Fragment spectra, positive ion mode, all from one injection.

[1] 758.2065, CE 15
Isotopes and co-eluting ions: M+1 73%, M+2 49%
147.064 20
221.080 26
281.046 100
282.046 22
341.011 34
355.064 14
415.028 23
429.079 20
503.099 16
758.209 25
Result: Tentative formulas, best first: C39H36NO15+ (score 0.29, explains 94%). Retention 21.7 min.

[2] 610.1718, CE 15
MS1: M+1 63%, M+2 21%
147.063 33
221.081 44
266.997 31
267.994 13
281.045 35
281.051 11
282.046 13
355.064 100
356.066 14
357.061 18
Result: Likely siloxane background ion. Retention 21.7 min.

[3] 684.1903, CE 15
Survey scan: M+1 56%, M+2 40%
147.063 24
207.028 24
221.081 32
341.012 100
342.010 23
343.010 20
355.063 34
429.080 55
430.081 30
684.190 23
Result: Likely siloxane background ion. Retention 21.7 min.

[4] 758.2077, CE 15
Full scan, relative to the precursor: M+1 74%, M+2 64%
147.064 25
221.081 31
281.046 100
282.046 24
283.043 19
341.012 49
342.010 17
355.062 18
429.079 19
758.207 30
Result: Tentative formulas, best first: C32H40NO20+ (score 0.17, explains 100%); C39H36NO15+ (score 0.16, explains 97%). Retention 21.9 min.

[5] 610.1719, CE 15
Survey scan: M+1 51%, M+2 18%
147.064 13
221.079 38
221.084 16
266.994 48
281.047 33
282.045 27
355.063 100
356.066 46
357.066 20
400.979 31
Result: Likely siloxane background ion. Retention 21.9 min.

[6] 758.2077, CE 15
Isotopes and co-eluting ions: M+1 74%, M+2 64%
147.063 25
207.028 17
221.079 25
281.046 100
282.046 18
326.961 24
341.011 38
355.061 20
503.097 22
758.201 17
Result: Tentative formulas, best first: C39H36NO15+ (score 0.11, explains 97%); C32H40NO20+ (score 0.09, explains 97%). Retention 21.9 min.

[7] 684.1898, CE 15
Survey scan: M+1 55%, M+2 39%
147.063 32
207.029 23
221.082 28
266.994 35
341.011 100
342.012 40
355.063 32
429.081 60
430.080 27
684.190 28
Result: Likely siloxane background ion. This scan alone may not settle the call. Retention 21.9 min.

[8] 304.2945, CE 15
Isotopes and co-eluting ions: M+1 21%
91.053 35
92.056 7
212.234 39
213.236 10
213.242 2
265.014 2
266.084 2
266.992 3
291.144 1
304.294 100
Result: Tentative formulas, best first: C16H38N3O2+ (score 0.26, explains 54%). Retention 21.9 min.

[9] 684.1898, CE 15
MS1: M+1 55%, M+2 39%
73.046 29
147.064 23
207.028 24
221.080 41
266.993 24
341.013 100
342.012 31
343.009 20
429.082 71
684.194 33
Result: Likely siloxane background ion. This scan alone may not settle the call. Retention 21.9 min.

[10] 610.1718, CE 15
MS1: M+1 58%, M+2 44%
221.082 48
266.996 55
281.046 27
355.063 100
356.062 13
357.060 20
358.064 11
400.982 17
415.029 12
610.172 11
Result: Likely siloxane background ion. Retention 22.0 min.

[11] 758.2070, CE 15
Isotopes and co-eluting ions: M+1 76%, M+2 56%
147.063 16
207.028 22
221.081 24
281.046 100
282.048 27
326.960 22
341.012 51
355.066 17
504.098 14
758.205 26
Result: Tentative formulas, best first: C39H36NO15+ (score 0.15, explains 93%). Retention 22.0 min.

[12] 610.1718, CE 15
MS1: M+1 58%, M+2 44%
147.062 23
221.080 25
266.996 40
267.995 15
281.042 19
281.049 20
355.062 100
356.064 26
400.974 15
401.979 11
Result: Likely siloxane background ion. Retention 22.0 min.

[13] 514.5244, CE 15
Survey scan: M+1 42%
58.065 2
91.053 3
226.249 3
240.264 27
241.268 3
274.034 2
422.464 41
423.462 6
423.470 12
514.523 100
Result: Mass differences fit C3H9NO2 to 423.462. By mass alone: 58.065 C3H8N+. Retention 22.1 min.

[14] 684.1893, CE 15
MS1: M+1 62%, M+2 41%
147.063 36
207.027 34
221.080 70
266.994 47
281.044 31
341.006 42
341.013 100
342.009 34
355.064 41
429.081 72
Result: Likely siloxane background ion. This scan alone may not settle the call. Retention 22.1 min.

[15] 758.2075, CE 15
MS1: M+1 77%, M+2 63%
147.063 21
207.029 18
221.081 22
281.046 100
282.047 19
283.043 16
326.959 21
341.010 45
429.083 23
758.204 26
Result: Tentative formulas, best first: C39H36NO15+ (score 0.13, explains 97%). Retention 22.2 min.

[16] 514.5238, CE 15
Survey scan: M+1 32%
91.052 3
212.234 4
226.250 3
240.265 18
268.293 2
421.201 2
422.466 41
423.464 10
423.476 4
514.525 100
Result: Tentative formulas, best first: C32H68NO3+ (score 0.12, explains 46%). Retention 22.3 min.

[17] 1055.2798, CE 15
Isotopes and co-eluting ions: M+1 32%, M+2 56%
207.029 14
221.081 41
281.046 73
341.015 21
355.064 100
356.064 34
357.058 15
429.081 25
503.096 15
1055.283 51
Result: Likely siloxane background ion. This scan alone may not settle the call. Retention 22.3 min.

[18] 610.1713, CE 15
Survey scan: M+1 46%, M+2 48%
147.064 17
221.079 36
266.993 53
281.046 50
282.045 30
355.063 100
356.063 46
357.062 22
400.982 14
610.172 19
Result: Likely siloxane background ion. Retention 22.4 min.

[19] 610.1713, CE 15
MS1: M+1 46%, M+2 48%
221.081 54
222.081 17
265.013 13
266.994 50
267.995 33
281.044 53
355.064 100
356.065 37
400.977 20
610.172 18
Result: Likely siloxane background ion. Retention 22.4 min.

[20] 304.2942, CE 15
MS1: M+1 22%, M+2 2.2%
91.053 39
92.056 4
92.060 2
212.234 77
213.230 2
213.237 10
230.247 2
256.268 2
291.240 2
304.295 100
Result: Tentative formulas, best first: C16H38N3O2+ (score 0.23, explains 58%). Retention 22.4 min.

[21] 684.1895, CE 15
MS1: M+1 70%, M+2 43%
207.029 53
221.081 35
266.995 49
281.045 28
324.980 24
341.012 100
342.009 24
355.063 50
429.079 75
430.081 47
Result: Tentative formulas, best first: C33H34NO15+ (score 0.21, explains 93%). Retention 22.4 min.

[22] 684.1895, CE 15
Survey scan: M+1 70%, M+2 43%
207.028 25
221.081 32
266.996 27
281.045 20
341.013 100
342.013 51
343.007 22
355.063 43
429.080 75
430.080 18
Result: Tentative formulas, best first: C33H34NO15+ (score 0.25, explains 90%). Retention 22.4 min.

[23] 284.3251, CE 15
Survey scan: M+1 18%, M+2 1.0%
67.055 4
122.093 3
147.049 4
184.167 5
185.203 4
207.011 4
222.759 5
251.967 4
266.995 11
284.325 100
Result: By mass alone: 67.055 C5H7+. Retention 22.5 min.

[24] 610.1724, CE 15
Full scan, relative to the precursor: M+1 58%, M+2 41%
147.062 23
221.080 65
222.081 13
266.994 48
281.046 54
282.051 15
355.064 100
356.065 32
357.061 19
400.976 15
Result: Likely siloxane background ion. Retention 22.6 min.

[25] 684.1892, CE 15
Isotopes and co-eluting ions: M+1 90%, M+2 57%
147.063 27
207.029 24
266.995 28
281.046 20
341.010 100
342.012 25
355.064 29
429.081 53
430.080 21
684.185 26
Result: Likely siloxane background ion. This scan alone may not settle the call. Retention 22.6 min.

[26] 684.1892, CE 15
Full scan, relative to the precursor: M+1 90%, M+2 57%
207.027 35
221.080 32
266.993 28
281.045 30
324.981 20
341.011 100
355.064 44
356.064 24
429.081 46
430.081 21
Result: Likely siloxane background ion. This scan alone may not settle the call. Retention 22.6 min.

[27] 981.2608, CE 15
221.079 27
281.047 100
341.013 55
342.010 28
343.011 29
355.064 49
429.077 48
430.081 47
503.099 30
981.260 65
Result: Likely siloxane background ion. This scan alone may not settle the call. Retention 22.7 min.

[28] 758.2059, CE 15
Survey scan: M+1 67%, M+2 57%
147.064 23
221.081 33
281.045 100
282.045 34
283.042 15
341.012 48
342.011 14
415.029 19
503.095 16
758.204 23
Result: Tentative formulas, best first: C39H36NO15+ (score 0.15, explains 96%); C33H41ClNO17+ (score 0.10, explains 96%). Retention 22.7 min.

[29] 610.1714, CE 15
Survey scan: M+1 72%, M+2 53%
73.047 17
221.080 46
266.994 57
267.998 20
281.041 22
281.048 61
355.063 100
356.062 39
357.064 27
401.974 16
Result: Likely siloxane background ion. Retention 22.7 min.

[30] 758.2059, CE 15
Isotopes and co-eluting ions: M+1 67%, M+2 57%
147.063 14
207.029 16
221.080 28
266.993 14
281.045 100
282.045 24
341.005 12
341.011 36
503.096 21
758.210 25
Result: Tentative formulas, best first: C39H36NO15+ (score 0.20, explains 96%); C33H41ClNO17+ (score 0.08, explains 100%). Retention 22.7 min.

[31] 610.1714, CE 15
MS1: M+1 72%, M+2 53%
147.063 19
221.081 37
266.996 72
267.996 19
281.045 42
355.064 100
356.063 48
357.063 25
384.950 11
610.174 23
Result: Likely siloxane background ion. Retention 22.8 min.

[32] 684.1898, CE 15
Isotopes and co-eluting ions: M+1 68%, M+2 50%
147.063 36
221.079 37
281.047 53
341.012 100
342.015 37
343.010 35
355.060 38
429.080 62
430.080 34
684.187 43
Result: Likely siloxane background ion. This scan alone may not settle the call. Retention 22.8 min.

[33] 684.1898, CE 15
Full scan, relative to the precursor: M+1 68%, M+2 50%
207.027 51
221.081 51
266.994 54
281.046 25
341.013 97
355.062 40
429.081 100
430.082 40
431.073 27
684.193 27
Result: Likely siloxane background ion. This scan alone may not settle the call. Retention 22.8 min.

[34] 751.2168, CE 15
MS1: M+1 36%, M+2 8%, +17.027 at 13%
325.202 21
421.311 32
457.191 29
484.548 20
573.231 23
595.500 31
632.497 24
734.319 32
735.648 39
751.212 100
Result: Unknown. Retention 22.9 min.

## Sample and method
Acquired on: Waters SYNAPT G2-S
